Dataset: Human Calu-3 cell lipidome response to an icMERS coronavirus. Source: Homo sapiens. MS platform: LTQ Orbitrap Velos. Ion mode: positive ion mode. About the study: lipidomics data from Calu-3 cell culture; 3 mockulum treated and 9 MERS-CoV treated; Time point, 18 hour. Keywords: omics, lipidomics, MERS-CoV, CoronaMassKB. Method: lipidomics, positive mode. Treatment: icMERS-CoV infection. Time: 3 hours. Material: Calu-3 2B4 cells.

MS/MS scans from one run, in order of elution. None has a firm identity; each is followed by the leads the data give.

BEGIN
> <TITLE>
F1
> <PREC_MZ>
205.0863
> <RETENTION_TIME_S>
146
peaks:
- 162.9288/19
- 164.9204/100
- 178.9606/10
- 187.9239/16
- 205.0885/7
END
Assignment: Reads as inorganic or metal-containing ion.

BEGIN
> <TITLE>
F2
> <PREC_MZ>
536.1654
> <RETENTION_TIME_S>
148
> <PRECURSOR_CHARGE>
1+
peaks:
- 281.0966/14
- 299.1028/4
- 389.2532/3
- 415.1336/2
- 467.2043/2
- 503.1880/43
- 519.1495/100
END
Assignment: Reads as siloxane background ion. This scan alone may not settle the call.

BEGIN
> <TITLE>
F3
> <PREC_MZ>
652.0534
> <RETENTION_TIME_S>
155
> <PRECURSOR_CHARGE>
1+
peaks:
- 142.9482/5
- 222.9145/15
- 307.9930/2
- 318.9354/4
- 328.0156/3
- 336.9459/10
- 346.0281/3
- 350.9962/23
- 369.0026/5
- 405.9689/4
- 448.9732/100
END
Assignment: Reads as inorganic or metal-containing ion.
